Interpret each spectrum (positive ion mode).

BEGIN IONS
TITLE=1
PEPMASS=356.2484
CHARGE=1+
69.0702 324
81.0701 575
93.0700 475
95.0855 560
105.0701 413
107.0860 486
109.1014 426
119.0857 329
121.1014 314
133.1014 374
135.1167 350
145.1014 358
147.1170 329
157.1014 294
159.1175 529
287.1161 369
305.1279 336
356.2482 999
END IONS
Low-mass fragments fit 147.1170 C11H15+, 145.1014 C11H13+, 135.1167 C10H15+, 133.1014 C10H13+, 121.1014 C9H13+, 119.0857 C9H11+, 109.1014 C8H13+, 107.0860 C8H11+, 105.0701 C8H9+, 95.0855 C7H11+, 93.0700 C7H9+, 81.0701 C6H9+, 69.0702 C5H9+. Elutes at 264 s.

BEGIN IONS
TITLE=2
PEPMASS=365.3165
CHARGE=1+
70.0655 999 C4H8N+
71.0853 41 C5H11+
86.0601 86 C4H8NO+
90.9765 44
117.1030 47 C5H13N2O+
123.0588 43
130.9587 47
131.1306 43
248.2355 43
328.8798 46
365.3162 241 C22H41N2O2+ precursor
END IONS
Tentative composition C22H41N2O2+. (p = 0.88). Elutes at 400 s.
Ranked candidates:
  0.09 CCCCCCCCC(C)NC(=O)C1CCCN1C(=O)C=CC(C)CC as [M+H]+
  0.04 methyl 15-(4-aminophenyl)pentadecanoate, COC(=O)CCCCCCCCCCCCCCc1ccc(N)cc1 as [M+NH4]+
  0.87 something else

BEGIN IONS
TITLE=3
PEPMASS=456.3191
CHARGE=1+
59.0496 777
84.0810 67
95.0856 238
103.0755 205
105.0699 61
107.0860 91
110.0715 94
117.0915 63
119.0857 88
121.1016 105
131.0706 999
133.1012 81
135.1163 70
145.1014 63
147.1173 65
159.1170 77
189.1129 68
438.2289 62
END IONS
Low-mass fragments fit 159.1170 C12H15+, 147.1173 C11H15+, 145.1014 C11H13+, 135.1163 C10H15+, 133.1012 C10H13+, 131.0706 C6H11O3+, 121.1016 C9H13+, 119.0857 C9H11+, 117.0915 C6H13O2+, 107.0860 C8H11+, 105.0699 C8H9+, 95.0856 C7H11+, 84.0810 C5H10N+, 59.0496 C3H7O+. Elutes at 260 s.

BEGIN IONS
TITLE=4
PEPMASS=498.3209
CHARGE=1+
84.0811 52 C5H10N+
90.9768 154
124.0394 999 C6H6NO2+
158.9637 118
226.9516 106
498.3217 182 C30H44NO5+ precursor
END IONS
Tentative composition C30H44NO5+. Class: Steroids and steroid derivatives. (p = 0.73). Elutes at 405 s.

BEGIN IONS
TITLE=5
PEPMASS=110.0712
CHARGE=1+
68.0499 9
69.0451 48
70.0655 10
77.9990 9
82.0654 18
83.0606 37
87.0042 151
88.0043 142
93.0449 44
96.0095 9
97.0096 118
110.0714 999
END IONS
Tentative composition C5H8N3+. The call may need more than this one scan. Elutes at 524 s.

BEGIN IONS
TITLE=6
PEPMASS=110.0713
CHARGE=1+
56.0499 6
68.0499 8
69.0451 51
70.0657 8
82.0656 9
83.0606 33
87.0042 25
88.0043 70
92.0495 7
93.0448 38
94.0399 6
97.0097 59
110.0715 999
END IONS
Ion formula C5H8N3+; adduct and structure open. Elutes at 560 s.

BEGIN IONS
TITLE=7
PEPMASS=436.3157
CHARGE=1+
67.0547 454 C5H7+
81.0701 853 C6H9+
95.0856 916 C7H11+
107.0856 254 C8H11+
109.1013 585 C8H13+
121.1012 386 C9H13+
123.1169 289 C9H15+
133.1011 297 C10H13+
135.1167 215 C10H15+
147.1172 208 C11H15+
149.1328 193 C11H17+
161.1327 285 C12H17+
261.2215 473 C18H29O+
279.2320 430 C18H31O2+
365.2324 504 C19H31N3O4+•
383.2425 924
390.3118 420 C23H40N3O2+ loss of CH2O2
436.3188 999 C24H42N3O4+ precursor
END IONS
Tentative composition C24H42N3O4+. (p = 0.70). Elutes at 268 s.

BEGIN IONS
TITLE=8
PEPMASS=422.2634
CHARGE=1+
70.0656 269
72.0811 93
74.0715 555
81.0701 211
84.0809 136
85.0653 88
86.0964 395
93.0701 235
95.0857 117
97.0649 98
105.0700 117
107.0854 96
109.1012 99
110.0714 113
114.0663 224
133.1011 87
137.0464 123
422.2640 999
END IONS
Low-mass fragments fit 133.1011 C10H13+, 109.1012 C8H13+, 107.0854 C8H11+, 105.0700 C8H9+, 95.0857 C7H11+, 93.0701 C7H9+, 86.0964 C5H12N+, 85.0653 C5H9O+, 84.0809 C5H10N+, 81.0701 C6H9+, 74.0715 C2H8N3+, 72.0811 C4H10N+, 70.0656 C4H8N+. Possible markers: 86.0964 (leucine or isoleucine immonium), 84.0809 (lysine or pipecolate immonium), 70.0656 (proline immonium). Tentative formulas, best first: C22H36N3O5+ (score 0.09, explains 100%). Elutes at 220 s.

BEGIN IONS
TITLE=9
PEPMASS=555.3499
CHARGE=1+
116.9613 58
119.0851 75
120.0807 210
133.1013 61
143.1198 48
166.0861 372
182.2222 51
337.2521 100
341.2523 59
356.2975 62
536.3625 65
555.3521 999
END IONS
Low-mass fragments fit 133.1013 C10H13+, 120.0807 C8H10N+, 119.0851 C9H11+. Possible markers: 120.0807 (phenylalanine immonium). Elutes at 317 s.

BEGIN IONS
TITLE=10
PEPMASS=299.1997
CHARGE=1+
67.0547 79 C5H7+
69.0701 166 C5H9+
81.0700 152 C6H9+
83.0857 142 C6H11+
93.0700 78 C7H9+
95.0855 86 C7H11+
97.1010 178 C7H13+
105.0699 69 C8H9+
109.1010 85 C8H13+
121.1016 65 C9H13+
131.0856 69 C10H11+
133.1012 51 C10H13+
145.1010 507 C11H13+
147.1170 85 C11H15+
157.1014 51 C12H13+
225.1310 53
249.1859 68 C16H25O2+ loss of C4H2
299.1999 999 C20H27O2+ precursor
END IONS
Tentative composition C20H27O2+. This scan alone may not settle the call. (p = 0.74). Elutes at 313 s.

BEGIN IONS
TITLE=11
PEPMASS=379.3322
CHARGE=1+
70.0655 999 C4H8N+
90.9766 137
149.0235 75
162.1950 64
184.8894 258
195.1228 68
379.3331 320 C23H43N2O2+ precursor
END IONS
Tentative composition C23H43N2O2+. This ion alone may not settle the call. (p = 0.64). Elutes at 421 s.

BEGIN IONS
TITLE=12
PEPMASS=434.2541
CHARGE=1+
81.0699 235 C6H9+
95.0855 245 C7H11+
109.1014 170 C8H13+
119.0856 109 C9H11+
135.1170 270 C10H15+
147.1167 190 C11H15+
151.0752 110 C9H11O2+
152.1073 311 C9H14NO+
165.0910 108 C10H13O2+
198.1126 666 C10H16NO3+
201.1277 182 C14H17O+
215.1795 193 C16H23+
327.1950 267 C21H27O3+
348.1799 176 C19H26NO5+ loss of C5H10O
357.2793 999
358.2820 497
416.2436 766 C24H34NO5+ loss of H2O
432.2496 193
END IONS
Tentative composition C24H36NO6+. (p = 0.80). Elutes at 343 s.

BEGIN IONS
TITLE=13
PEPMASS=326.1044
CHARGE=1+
69.0703 201 C5H9+
81.0701 381 C6H9+
83.0856 77 C6H11+
84.0811 85 C5H10N+
95.0856 330 C7H11+
107.0855 86 C8H11+
109.1013 246 C8H13+
111.0805 70 C7H11O+
121.1014 88 C9H13+
123.1168 177 C9H15+
131.0858 65 C10H11+
133.1017 96 C10H13+
137.1328 65 C10H17+
145.1022 62 C11H13+
267.0686 308 C13H15O4S+ loss of C2H5NO
285.0786 538 C13H17O5S+ loss of C2H3N
303.0886 999
304.0901 71
END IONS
Tentative composition C15H20NO5S+. This scan alone may not settle the call. (p = 0.53). Elutes at 264 s.

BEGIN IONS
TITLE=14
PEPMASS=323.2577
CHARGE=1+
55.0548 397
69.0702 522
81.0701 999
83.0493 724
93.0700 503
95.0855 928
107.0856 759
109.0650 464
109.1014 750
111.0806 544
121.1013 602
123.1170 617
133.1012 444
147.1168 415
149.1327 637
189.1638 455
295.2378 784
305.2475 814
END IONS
Mass differences fit H2O to 305.2475. Low-mass fragments fit 149.1327 C11H17+, 147.1168 C11H15+, 133.1012 C10H13+, 123.1170 C9H15+, 121.1013 C9H13+, 109.1014 C8H13+, 109.0650 C7H9O+, 107.0856 C8H11+, 95.0855 C7H11+, 93.0700 C7H9+, 83.0493 C5H7O+, 81.0701 C6H9+, 69.0702 C5H9+, 55.0548 C4H7+. Elutes at 265 s.
